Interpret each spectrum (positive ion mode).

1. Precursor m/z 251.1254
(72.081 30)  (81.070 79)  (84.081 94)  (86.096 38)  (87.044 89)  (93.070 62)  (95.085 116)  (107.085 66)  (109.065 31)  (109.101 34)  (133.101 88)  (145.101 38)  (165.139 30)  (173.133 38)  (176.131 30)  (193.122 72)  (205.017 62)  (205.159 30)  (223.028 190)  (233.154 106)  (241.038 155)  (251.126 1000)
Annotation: Low-mass fragments fit 109.101 C8H13+, 109.065 C7H9O+, 107.085 C8H11+, 95.085 C7H11+, 93.070 C7H9+, 87.044 C4H7O2+, 86.096 C5H12N+, 84.081 C5H10N+, 81.070 C6H9+, 72.081 C4H10N+. Commonly read as 86.096 (leucine or isoleucine immonium), 84.081 (lysine or pipecolate immonium), though other structures fit. Formula: undetermined. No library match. Eluted at 163 s.

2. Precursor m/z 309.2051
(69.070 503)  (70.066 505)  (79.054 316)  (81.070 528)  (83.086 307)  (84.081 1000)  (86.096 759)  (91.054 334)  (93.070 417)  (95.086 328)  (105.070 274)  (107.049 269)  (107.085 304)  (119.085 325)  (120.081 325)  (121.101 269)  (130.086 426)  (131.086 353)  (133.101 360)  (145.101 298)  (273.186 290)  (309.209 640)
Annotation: Low-mass fragments fit 145.101 C11H13+, 133.101 C10H13+, 131.086 C10H11+, 130.086 C6H12NO2+, 121.101 C9H13+, 120.081 C8H10N+, 119.085 C9H11+, 107.085 C8H11+, 107.049 C7H7O+, 105.070 C8H9+, 95.086 C7H11+, 93.070 C7H9+, 91.054 C7H7+, 86.096 C5H12N+, 84.081 C5H10N+, 83.086 C6H11+, 81.070 C6H9+, 79.054 C6H7+, 70.066 C4H8N+, 69.070 C5H9+. Commonly read as 120.081 (phenylalanine immonium), 91.054 (benzyl or tropylium), 86.096 (leucine or isoleucine immonium), though other structures fit. Formula: undetermined. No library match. Eluted at 164 s.

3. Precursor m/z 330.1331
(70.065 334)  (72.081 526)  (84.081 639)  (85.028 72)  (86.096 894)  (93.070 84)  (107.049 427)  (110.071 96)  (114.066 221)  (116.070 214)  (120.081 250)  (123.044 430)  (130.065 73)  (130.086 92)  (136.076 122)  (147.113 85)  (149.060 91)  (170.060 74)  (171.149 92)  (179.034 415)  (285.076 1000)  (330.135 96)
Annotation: Likely formula C18H19NO5 ([M+H]+, ion C18H20NO5+). (p = 0.81). Eluted at 170 s.
Chance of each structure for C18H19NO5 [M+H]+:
  7% CN(C)Cc1c(O)cc2c(c1O)C(=O)C(c1ccc(O)cc1)CO2 (in silico)
  4% CN(C)Cc1c(O)cc2c(c1O)C(=O)CC(c1ccc(O)cc1)O2 (in silico)
  89% not listed
Assigned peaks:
  330.135 = precursor
  285.076 = C16H13O5+
  179.034 = C9H7O4+
  170.060 = C11H8NO+
  149.060 = C9H9O2+
  136.076 = C8H10NO+
  130.086 = C6H12NO2+
  130.065 = C9H8N+
  123.044 = C7H7O2+
  120.081 = C8H10N+
  116.070 = C5H10NO2+
  107.049 = C7H7O+
  93.070 = C7H9+
  86.096 = C5H12N+
  85.028 = C4H5O2+
  84.081 = C5H10N+
  72.081 = C4H10N+
  70.065 = C4H8N+

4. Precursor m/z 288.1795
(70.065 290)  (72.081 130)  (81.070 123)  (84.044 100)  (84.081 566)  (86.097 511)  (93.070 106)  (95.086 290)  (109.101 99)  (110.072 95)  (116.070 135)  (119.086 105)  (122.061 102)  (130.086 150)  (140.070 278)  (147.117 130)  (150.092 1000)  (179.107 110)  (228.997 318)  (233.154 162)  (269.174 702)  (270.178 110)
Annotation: Low-mass fragments fit 147.117 C11H15+, 130.086 C6H12NO2+, 119.086 C9H11+, 116.070 C5H10NO2+, 110.072 C5H8N3+, 109.101 C8H13+, 95.086 C7H11+, 93.070 C7H9+, 86.097 C5H12N+, 84.081 C5H10N+, 84.044 C4H6NO+, 81.070 C6H9+, 72.081 C4H10N+, 70.065 C4H8N+. Commonly read as 86.097 (leucine or isoleucine immonium), 84.081 (lysine or pipecolate immonium), 70.065 (proline immonium), though other structures fit. Formula: undetermined. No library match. Eluted at 162 s.

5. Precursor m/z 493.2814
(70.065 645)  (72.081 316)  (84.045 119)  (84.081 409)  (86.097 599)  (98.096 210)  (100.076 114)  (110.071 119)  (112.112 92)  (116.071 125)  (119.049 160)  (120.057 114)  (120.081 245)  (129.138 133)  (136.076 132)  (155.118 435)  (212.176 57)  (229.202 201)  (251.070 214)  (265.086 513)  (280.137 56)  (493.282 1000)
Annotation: Ion formula probably C28H37N4O4+. (p = 0.50). Eluted at 158 s.
Chance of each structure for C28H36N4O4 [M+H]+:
  21% O=C1C2c3cc(ccc3OC2c2ccc(O)cc2)C2CC(O)=NCCCN1CCCCNCCCN2
  79% not listed
Assigned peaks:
  493.282 = precursor
  265.086 = C17H13O3+
  251.070 = C16H11O3+
  229.202 = C11H25N4O+
  212.176 = C11H22N3O+
  155.118 = C8H15N2O+
  136.076 = C8H10NO+
  129.138 = C7H17N2+
  120.081 = C8H10N+
  120.057 = C8H8O+•
  119.049 = C8H7O+
  116.071 = C5H10NO2+
  112.112 = C7H14N+
  110.071 = C5H8N3+
  100.076 = C5H10NO+
  98.096 = C6H12N+
  86.097 = C5H12N+
  84.081 = C5H10N+
  84.045 = C4H6NO+
  72.081 = C4H10N+
  70.065 = C4H8N+

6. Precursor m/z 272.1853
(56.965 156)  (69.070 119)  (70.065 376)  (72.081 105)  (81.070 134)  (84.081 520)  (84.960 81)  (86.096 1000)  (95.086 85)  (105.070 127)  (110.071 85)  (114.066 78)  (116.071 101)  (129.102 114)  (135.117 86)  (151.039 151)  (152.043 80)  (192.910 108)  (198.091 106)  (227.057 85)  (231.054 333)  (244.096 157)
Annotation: Ion formula probably C14H26NO4+. Class: Carboxylic acids and derivatives. (p = 0.58). Eluted at 160 s.
Assigned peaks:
  135.117 = C10H15+
  116.071 = C5H10NO2+
  105.070 = C8H9+
  95.086 = C7H11+
  86.096 = C5H12N+
  84.081 = C5H10N+
  81.070 = C6H9+
  72.081 = C4H10N+
  70.065 = C4H8N+
  69.070 = C5H9+

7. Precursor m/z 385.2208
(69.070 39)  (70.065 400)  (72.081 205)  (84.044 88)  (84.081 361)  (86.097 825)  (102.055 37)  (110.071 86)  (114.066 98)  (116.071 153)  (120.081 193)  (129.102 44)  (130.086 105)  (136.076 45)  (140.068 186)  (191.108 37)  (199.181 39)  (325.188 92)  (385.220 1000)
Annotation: Low-mass fragments fit 136.076 C8H10NO+, 130.086 C6H12NO2+, 129.102 C6H13N2O+, 120.081 C8H10N+, 116.071 C5H10NO2+, 114.066 C4H8N3O+, 110.071 C5H8N3+, 86.097 C5H12N+, 84.081 C5H10N+, 84.044 C4H6NO+, 72.081 C4H10N+, 70.065 C4H8N+. Commonly read as 120.081 (phenylalanine immonium), 86.097 (leucine or isoleucine immonium), 84.081 (lysine or pipecolate immonium), though other structures fit. Formula: undetermined. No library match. Eluted at 165 s.

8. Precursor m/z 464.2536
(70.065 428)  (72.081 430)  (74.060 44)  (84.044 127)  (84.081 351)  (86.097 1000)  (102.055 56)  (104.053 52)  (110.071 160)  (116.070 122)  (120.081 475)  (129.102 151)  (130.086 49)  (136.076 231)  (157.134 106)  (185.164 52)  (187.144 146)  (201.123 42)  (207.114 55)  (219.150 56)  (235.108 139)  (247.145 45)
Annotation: Low-mass fragments fit 157.134 C8H17N2O+, 136.076 C8H10NO+, 120.081 C8H10N+, 116.070 C5H10NO2+, 110.071 C5H8N3+, 102.055 C4H8NO2+, 86.097 C5H12N+, 84.081 C5H10N+, 84.044 C4H6NO+, 72.081 C4H10N+, 70.065 C4H8N+. Commonly read as 136.076 (tyrosine immonium), 120.081 (phenylalanine immonium), 110.071 (histidine immonium), though other structures fit. Candidate ion formulas, none certain: C27H34N3O4+ (score 0.43, explains 94%). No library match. Eluted at 171 s.

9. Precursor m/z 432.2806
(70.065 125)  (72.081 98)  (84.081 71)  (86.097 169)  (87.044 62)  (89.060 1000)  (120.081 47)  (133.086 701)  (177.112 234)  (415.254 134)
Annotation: [M+NH4]+ of C18H38O10, probably Nonaethylene glycol, OCCOCCOCCOCCOCCOCCOCCOCCOCCO. (p = 0.83). Eluted at 158 s.
Chance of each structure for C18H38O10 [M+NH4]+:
  83% Nonaethylene glycol, OCCOCCOCCOCCOCCOCCOCCOCCOCCO
  17% not listed
Assigned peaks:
  415.254 = C18H39O10+
  177.112 = C8H17O4+ (piece *CCOCCOCCOCCO)
  133.086 = C6H13O3+ (piece *CCOCCOCCO)
  89.060 = C4H9O2+ (piece *CCOCCO)
  87.044 = C4H7O2+

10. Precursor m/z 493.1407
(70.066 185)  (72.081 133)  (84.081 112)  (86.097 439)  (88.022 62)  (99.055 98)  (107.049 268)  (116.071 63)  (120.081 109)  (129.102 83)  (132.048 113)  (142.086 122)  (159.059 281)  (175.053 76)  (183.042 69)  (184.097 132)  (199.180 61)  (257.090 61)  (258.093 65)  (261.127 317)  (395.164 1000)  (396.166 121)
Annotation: Ion formula probably C21H25N4O8S+. A better scan would help confirm this. (p = 0.65). Eluted at 170 s.
Chance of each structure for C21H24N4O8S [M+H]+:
  13% CC(=O)NC(CCC(=O)NC(CSc1cc(O)cc2cccnc12)C(=O)NCC(=O)O)C(=O)O (in silico)
  87% not listed
Assigned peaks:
  184.097 = C9H14NO3+
  159.059 = C6H11N2OS+
  142.086 = C7H12NO2+
  132.048 = C5H10NOS+
  129.102 = C6H13N2O+
  120.081 = C8H10N+
  116.071 = C5H10NO2+
  107.049 = C7H7O+
  99.055 = C4H7N2O+
  88.022 = C3H6NS+
  86.097 = C5H12N+
  84.081 = C5H10N+
  72.081 = C4H10N+
  70.066 = C4H8N+

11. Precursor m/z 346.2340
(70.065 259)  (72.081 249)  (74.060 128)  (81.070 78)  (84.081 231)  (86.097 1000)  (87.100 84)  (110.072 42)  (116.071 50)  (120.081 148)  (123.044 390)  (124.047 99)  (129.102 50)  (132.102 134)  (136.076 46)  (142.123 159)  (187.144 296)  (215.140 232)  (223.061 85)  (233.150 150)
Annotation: Tentatively Thr-Leu-Ile, CCC(C)C(NC(=O)C(CC(C)C)NC(=O)C(N)C(C)O)C(=O)O or a related isomer (C16H31N3O5, [M+H]+). (p = 0.52). Eluted at 170 s.
Chance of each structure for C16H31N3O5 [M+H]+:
  18% Thr-Ile-Ile, CCC(C)C(NC(=O)C(NC(=O)C(N)C(C)O)C(C)CC)C(=O)O
  5% Thr-Leu-Ile, CCC(C)C(NC(=O)C(CC(C)C)NC(=O)C(N)C(C)O)C(=O)O
  4% Thr-Ile-Leu, CCC(C)C(NC(=O)C(N)C(C)O)C(=O)NC(CC(C)C)C(=O)O
  73% not listed
Assigned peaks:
  233.150 = C10H21N2O4+
  215.140 = C10H19N2O3+
  187.144 = C9H19N2O2+
  142.123 = C8H16NO+
  136.076 = C8H10NO+
  132.102 = C6H14NO2+
  129.102 = C6H13N2O+
  123.044 = C7H7O2+
  120.081 = C8H10N+
  116.071 = C5H10NO2+
  110.072 = C5H8N3+
  86.097 = C5H12N+
  84.081 = C5H10N+
  81.070 = C6H9+
  74.060 = C3H8NO+
  72.081 = C4H10N+
  70.065 = C4H8N+

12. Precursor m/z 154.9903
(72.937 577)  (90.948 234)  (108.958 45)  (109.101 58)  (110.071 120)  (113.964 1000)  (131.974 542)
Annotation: Likely inorganic or metal-containing ion. (p = 0.80). Eluted at 165 s.

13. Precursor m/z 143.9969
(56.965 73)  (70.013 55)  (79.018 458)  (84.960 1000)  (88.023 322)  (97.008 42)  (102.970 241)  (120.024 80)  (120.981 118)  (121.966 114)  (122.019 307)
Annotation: Likely inorganic or metal-containing ion. A better scan would help confirm this. (p = 0.78). Eluted at 165 s.

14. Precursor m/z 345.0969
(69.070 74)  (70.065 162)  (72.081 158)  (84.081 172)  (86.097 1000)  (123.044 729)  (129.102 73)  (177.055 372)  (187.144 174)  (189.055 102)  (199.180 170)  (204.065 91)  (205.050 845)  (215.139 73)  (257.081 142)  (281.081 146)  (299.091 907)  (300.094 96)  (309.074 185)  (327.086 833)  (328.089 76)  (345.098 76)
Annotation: Precursor loses H2O to 327.086, CH2O2 to 299.091, CH2O2 + H2O to 281.081. Low-mass fragments fit 129.102 C6H13N2O+, 123.044 C7H7O2+, 86.097 C5H12N+, 84.081 C5H10N+, 72.081 C4H10N+, 70.065 C4H8N+, 69.070 C5H9+. Commonly read as 86.097 (leucine or isoleucine immonium), 84.081 (lysine or pipecolate immonium), 70.065 (proline immonium), though other structures fit. Formula: undetermined. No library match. Eluted at 163 s.

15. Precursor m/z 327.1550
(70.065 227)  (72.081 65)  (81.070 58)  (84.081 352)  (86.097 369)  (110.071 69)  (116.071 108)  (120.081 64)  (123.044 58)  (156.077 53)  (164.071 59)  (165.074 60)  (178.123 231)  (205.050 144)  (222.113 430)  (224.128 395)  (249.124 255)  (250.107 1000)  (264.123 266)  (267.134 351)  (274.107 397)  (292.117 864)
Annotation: Ion formula probably C15H23N2O6+. (p = 0.52). Eluted at 169 s.
Assigned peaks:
  292.117 = C15H18NO5+
  274.107 = C15H16NO4+
  267.134 = C13H19N2O4+
  264.123 = C14H18NO4+
  250.107 = C13H16NO4+
  249.124 = C13H17N2O3+
  224.128 = C12H18NO3+
  222.113 = C12H16NO3+
  178.123 = C11H16NO+
  164.071 = C9H10NO2+
  123.044 = C7H7O2+
  120.081 = C8H10N+
  116.071 = C5H10NO2+
  86.097 = C5H12N+
  84.081 = C5H10N+
  81.070 = C6H9+
  72.081 = C4H10N+
  70.065 = C4H8N+

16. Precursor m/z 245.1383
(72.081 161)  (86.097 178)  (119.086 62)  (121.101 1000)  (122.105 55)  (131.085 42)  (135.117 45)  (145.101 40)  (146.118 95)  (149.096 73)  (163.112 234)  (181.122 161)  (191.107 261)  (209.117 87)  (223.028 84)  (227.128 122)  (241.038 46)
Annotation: Precursor loses H2O to 227.128, 3 H2O to 191.107, CH2O2 + H2O to 181.122. Low-mass fragments fit 121.101 C9H13+, 86.097 C5H12N+, 72.081 C4H10N+. Commonly read as 86.097 (leucine or isoleucine immonium), though other structures fit. Formula: undetermined. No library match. Eluted at 159 s.

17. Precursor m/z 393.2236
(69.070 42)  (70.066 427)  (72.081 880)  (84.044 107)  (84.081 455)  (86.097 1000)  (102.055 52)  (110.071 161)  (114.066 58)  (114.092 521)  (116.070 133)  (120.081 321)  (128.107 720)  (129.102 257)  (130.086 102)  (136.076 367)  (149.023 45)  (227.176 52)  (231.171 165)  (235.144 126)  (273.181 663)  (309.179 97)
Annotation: Likely formula C17H32N2O8 ([M+H]+, ion C17H33N2O8+). A better scan would help confirm this. (p = 0.78). Eluted at 164 s.
Assigned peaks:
  273.181 = C13H25N2O4+
  231.171 = C11H23N2O3+
  227.176 = C12H23N2O2+
  149.023 = C8H5O3+
  136.076 = C8H10NO+
  130.086 = C6H12NO2+
  129.102 = C6H13N2O+
  128.107 = C7H14NO+
  120.081 = C8H10N+
  116.070 = C5H10NO2+
  114.092 = C6H12NO+
  102.055 = C4H8NO2+
  86.097 = C5H12N+
  84.081 = C5H10N+
  84.044 = C4H6NO+
  72.081 = C4H10N+
  70.066 = C4H8N+
  69.070 = C5H9+

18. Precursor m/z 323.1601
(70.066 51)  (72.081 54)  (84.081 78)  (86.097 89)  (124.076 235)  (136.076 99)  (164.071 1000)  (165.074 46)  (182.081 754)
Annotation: Ion formula probably C16H23N2O5+. (p = 0.51). Eluted at 169 s.
Assigned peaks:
  182.081 = C9H12NO3+
  164.071 = C9H10NO2+
  136.076 = C8H10NO+
  124.076 = C7H10NO+
  86.097 = C5H12N+
  84.081 = C5H10N+
  72.081 = C4H10N+
  70.066 = C4H8N+

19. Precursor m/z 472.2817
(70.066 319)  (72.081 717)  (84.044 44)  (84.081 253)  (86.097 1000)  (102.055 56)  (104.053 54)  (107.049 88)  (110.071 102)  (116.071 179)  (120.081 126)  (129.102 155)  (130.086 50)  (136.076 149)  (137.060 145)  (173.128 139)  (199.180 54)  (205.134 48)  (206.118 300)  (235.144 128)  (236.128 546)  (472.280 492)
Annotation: Likely formula C26H37N3O5 ([M+H]+, ion C26H38N3O5+). Class: Phenols. A better scan would help confirm this. (p = 0.84). Eluted at 170 s.
Chance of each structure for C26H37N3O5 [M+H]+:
  10% COc1cc(CCC(=O)NCCCN(CCCCN)C(=O)CCc2ccc(O)cc2)ccc1O (in silico)
  4% COc1cc(CCC(=O)N(CCCCN)CCCNC(=O)CCc2ccc(O)cc2)ccc1O (in silico)
  86% not listed
Assigned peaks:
  472.280 = precursor
  236.128 = C13H18NO3+
  235.144 = C13H19N2O2+
  206.118 = C12H16NO2+
  205.134 = C12H17N2O+
  199.180 = C11H23N2O+
  173.128 = C8H17N2O2+
  137.060 = C8H9O2+
  136.076 = C8H10NO+
  130.086 = C6H12NO2+
  129.102 = C6H13N2O+
  120.081 = C8H10N+
  116.071 = C5H10NO2+
  110.071 = C5H8N3+
  107.049 = C7H7O+
  102.055 = C4H8NO2+
  86.097 = C5H12N+
  84.081 = C5H10N+
  84.044 = C4H6NO+
  72.081 = C4H10N+
  70.066 = C4H8N+

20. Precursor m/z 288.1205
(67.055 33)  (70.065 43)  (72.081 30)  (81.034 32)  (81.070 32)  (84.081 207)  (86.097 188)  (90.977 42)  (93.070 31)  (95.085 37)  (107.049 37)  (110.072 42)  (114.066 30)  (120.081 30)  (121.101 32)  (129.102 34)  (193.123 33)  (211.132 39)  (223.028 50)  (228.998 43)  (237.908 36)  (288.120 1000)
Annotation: Ion formula probably C14H19NNaO4+. (p = 0.66). Eluted at 169 s.
Assigned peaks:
  288.120 = precursor
  211.132 = C12H19O3+
  193.123 = C12H17O2+
  121.101 = C9H13+
  120.081 = C8H10N+
  107.049 = C7H7O+
  95.085 = C7H11+
  93.070 = C7H9+
  86.097 = C5H12N+
  84.081 = C5H10N+
  81.070 = C6H9+
  81.034 = C5H5O+
  72.081 = C4H10N+
  70.065 = C4H8N+
  67.055 = C5H7+

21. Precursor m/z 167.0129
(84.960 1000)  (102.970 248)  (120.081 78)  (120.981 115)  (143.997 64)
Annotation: Likely inorganic or metal-containing ion. (p = 0.80). Eluted at 164 s.

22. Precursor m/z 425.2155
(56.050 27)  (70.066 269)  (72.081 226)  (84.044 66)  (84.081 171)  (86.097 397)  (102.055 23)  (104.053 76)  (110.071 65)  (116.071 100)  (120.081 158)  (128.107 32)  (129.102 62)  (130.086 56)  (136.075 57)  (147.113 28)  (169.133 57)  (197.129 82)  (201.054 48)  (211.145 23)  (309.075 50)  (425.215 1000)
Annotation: Ion formula probably C18H29N6O6+. This spectrum alone may not be enough to confirm it. (p = 0.64). Eluted at 165 s.
Chance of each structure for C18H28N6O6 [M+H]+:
  22% Ser-Arg-Tyr, NC(N)=NCCCC(NC(=O)C(N)CO)C(=O)NC(Cc1ccc(O)cc1)C(=O)O
  78% not listed
Assigned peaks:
  425.215 = precursor
  211.145 = C11H19N2O2+
  201.054 = C12H9O3+
  197.129 = C10H17N2O2+
  169.133 = C9H17N2O+
  147.113 = C6H15N2O2+
  136.075 = C8H10NO+
  130.086 = C6H12NO2+
  129.102 = C6H13N2O+
  128.107 = C7H14NO+
  120.081 = C8H10N+
  116.071 = C5H10NO2+
  110.071 = C5H8N3+
  102.055 = C4H8NO2+
  86.097 = C5H12N+
  84.081 = C5H10N+
  84.044 = C4H6NO+
  72.081 = C4H10N+
  70.066 = C4H8N+
  56.050 = C3H6N+
